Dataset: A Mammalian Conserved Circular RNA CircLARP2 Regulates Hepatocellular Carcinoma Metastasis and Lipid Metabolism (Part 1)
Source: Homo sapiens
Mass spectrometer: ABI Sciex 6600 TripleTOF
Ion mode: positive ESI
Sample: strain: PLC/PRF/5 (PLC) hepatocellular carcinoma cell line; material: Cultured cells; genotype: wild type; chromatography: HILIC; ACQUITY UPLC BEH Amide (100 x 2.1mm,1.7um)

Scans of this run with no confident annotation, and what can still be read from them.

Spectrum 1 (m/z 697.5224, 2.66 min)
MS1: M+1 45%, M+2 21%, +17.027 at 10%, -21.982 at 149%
top, above 60% of base peak: 697.5292 [C37H75N2NaO6P+ precursor], 638.4531 [C34H66NNaO6P+ (loss of C3H9N)] | high, 25-60%: 638.4815, 638.4283 | mid, 5-25%: 670.3978, 514.4549, 514.4326 [C28H62NNaO3P+], 184.0703
Call: Probably SM 32:1;O2, C37H75N2O6P, as [M+Na]+. This scan alone may not settle the call. (p = 0.75)

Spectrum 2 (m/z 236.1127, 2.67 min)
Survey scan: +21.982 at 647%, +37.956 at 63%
top, above 60% of base peak: 138.0529 | high, 25-60%: 126.0548 [C6H8NO2+], 96.0439 [C5H6NO+] | mid, 5-25%: 144.0591, 127.0396 [C6H7O3+], 109.0316, 99.0429 [C5H7O2+], 98.0608 [C5H8NO+], 97.0269 [C5H5O2+], 84.0430 [C4H6NO+], 81.0328 [C5H5O+], 69.0320 [C4H5O+] | low, below 5%: 68.0478, 65.0333, 61.0265, 56.0455, 45.0322, 44.0503
Call: [M+H]+ of C9H17NO6; a weak lead is Methyl 2-acetamido-2-deoxy-glucopyranoside, COC1OC(CO)C(O)C(O)C1NC(C)=O or something close to it. Class: Organooxygen compounds. (p = 0.68).
Structure candidates for C9H17NO6 [M+H]+, most likely first: Methyl 2-acetamido-2-deoxy-glucopyranoside, COC1OC(CO)C(O)C(O)C1NC(C)=O: 49% | COC1C(O)C(CO)OC(O)C1NC(C)=O: 12% | none of these: 39%

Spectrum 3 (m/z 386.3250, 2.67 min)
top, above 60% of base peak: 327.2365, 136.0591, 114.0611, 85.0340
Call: Best ion formula, uncertain: C22H44NO4+. This scan alone may not settle the call. The spectrum may be mixed.

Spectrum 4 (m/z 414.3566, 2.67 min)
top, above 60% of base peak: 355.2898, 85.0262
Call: Ion formula C24H48NO4+; adduct and structure open. This scan alone may not settle the call.

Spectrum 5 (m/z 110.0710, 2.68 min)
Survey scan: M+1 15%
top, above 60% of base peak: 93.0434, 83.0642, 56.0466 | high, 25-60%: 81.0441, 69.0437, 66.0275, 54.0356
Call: Ion formula C5H8N3+; adduct and structure open. This scan alone may not settle the call. Some main peaks are unassigned, so the spectrum may be mixed.

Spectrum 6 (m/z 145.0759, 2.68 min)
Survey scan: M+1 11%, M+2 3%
top, above 60% of base peak: 118.0636 [C8H8N+ (loss of HCN)], 91.0535 [C7H7+ (loss of C2H2N2)] | high, 25-60%: 145.0745 [C9H9N2+ precursor], 117.0580 | mid, 5-25%: 128.0584, 103.9522, 62.9237
Call: Ion formula C9H9N2+; adduct and structure open. This scan alone may not settle the call. (p = 0.98)

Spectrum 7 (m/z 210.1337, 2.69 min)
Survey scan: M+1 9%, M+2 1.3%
top, above 60% of base peak: 106.0835, 88.0760 [C4H10NO+], 70.0645 [C4H8N+] | mid, 5-25%: 118.0849 [C5H12NO2+ (loss of C3H8O3)], 74.0615, 57.0335 [C3H5O+], 56.0497 [C3H6N+], 44.0484 [C2H6N+], 42.0314 | low, below 5%: 210.1308, 144.1029, 72.0819, 62.0594, 45.0303, 41.0398
Call: Ion formula C8H20NO5+; adduct and structure open. Class: Organonitrogen compounds. (p = 1.00)

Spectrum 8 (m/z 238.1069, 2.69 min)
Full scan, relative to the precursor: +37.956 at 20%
top, above 60% of base peak: 120.0769 | mid, 5-25%: 176.1351, 146.0663, 138.0546 [C7H8NO2+], 125.0753, 114.0910 [C6H12NO+], 106.0820, 103.0573, 93.0651, 88.0747 [C4H10NO+], 59.0439, 45.0303
Call: Ion formula C12H16NO4+; adduct and structure open. Class: Carboxylic acids and derivatives. This scan alone may not settle the call. (p = 0.98)

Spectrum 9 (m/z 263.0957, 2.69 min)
top, above 60% of base peak: 232.0699 | high, 25-60%: 145.0762 [C9H9N2+], 132.0034, 115.0160
Call: Best ion formula, uncertain: C12H15N4OS+. This scan alone may not settle the call. (p = 0.77) The spectrum may be mixed.

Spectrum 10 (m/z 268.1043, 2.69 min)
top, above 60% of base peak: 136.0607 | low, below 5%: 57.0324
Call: [M+H]+ of C10H13N5O4; a weak lead is Adenosine, Nc1ncnc2c1ncn2C1OC(CO)C(O)C1O or something close to it. This scan alone may not settle the call. (p = 0.66).
Structure candidates for C10H13N5O4 [M+H]+, most likely first: Adenosine, Nc1ncnc2c1ncn2C1OC(CO)C(O)C1O: 30% | none of these: 70%

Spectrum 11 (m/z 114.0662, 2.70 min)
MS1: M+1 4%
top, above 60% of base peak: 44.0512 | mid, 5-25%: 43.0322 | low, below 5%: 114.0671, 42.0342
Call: Ion formula C4H8N3O+; adduct and structure open. Possibly formed in the source. Some main peaks are unassigned, so the spectrum may be mixed.

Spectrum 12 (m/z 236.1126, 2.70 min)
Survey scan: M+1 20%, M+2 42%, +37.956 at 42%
top, above 60% of base peak: 138.0530 | high, 25-60%: 144.0592 | mid, 5-25%: 127.0397 [C6H7O3+], 126.0580, 99.0486, 98.0595 [C5H8NO+], 97.0269 [C5H5O2+], 96.0398, 84.0443 [C4H6NO+], 81.0353, 80.0466, 56.0529 | low, below 5%: 109.0317, 101.0247, 99.0402, 72.0474, 70.0669, 69.0286
Call: Likely formula C9H17NO6 ([M+H]+, ion C9H18NO6+). (p = 0.78).
Structure candidates for C9H17NO6 [M+H]+, most likely first: COC1C(O)C(CO)OC(O)C1NC(C)=O: 22% | Methyl 2-acetamido-2-deoxy-glucopyranoside, COC1OC(CO)C(O)C(O)C1NC(C)=O: 22% | COC1C(CO)OC(O)C(NC(C)=O)C1O: 5% | none of these: 51%

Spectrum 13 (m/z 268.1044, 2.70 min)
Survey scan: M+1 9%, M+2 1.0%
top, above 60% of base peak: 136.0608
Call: [M+H]+ of C10H13N5O4; a weak lead is Adenosine, Nc1ncnc2c1ncn2C1OC(CO)C(O)C1O or something close to it. This scan alone may not settle the call. (p = 0.66).
Structure candidates for C10H13N5O4 [M+H]+, most likely first: Adenosine, Nc1ncnc2c1ncn2C1OC(CO)C(O)C1O: 30% | none of these: 70%

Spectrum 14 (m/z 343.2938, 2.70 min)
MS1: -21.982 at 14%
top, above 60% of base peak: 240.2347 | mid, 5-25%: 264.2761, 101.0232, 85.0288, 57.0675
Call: Best ion formula, uncertain: C19H39N2O3+. Some main peaks are unassigned, so the spectrum may be mixed.

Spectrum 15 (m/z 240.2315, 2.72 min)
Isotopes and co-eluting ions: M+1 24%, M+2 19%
top, above 60% of base peak: 43.0534 [C3H7+] | high, 25-60%: 134.0879, 114.0626
Call: Best ion formula, uncertain: C15H30NO+. Possibly formed in the source. (p = 0.79)
